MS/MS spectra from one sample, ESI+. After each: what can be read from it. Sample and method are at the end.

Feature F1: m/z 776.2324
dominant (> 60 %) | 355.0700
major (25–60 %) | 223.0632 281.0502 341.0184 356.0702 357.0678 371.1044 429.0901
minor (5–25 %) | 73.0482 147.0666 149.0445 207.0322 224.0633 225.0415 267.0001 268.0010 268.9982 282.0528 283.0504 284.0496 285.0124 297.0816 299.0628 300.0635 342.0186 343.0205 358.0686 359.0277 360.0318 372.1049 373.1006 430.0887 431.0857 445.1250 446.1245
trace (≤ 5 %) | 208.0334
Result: Small ions: 149.0445 C5H9O5+, 147.0666 C7H7N4+. No confident formula. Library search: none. Retention time: 9.9 min.

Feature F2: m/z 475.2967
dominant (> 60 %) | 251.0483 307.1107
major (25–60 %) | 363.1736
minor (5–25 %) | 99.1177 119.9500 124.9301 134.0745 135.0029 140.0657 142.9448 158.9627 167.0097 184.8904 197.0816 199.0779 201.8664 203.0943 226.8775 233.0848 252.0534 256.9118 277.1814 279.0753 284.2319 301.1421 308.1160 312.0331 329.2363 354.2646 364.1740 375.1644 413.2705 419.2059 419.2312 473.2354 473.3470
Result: Ion formula probably C28H44O4P+. Retention time: 9.2 min.

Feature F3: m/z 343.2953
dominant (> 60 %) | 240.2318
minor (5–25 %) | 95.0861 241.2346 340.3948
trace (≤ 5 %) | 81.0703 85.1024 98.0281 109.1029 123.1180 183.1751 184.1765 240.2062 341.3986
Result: Composition C19H39N2O3+; not identified further. Class: Carboxylic acids and derivatives. This scan alone may not settle the call. Confidence 0.97. Retention time: 12.5 min.
Assigned peaks: 95.0861: C7H11+; 183.1751: C12H23O+; 240.2318: C15H30NO+

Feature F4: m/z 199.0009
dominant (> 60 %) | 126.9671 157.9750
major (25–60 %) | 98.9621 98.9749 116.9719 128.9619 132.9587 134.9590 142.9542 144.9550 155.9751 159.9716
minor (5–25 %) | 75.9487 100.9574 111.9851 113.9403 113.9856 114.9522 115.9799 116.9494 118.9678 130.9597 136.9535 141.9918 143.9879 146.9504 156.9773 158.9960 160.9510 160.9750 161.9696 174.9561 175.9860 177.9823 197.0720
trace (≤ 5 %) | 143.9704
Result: Likely inorganic or metal-containing ion. This scan alone may not settle the call. Confidence 0.78. Retention time: 12.7 min.

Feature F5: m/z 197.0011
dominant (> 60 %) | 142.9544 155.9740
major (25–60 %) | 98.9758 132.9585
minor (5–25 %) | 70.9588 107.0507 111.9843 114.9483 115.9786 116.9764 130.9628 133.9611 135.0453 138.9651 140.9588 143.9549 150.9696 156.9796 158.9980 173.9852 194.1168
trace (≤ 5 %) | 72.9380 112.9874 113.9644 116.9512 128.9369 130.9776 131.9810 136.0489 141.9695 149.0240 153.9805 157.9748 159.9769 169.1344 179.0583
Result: Likely inorganic or metal-containing ion. Confidence 0.80. Retention time: 14.0 min.

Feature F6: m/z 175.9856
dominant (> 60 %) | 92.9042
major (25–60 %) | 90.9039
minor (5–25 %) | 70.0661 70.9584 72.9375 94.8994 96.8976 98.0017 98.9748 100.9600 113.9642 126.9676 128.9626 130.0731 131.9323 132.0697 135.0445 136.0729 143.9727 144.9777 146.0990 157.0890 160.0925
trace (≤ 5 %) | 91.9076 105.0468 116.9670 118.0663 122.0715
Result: Likely inorganic or metal-containing ion. Confidence 0.65. Retention time: 12.7 min.

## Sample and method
Organism or sample type: Pseudomonas aeruginosa
MS platform: maXis
Strain: PA14
Method: Bruker maXis LC-MS/MS
Project: MIMB Feature Based Molecular Networking for Metabolite Annotation Sample Data
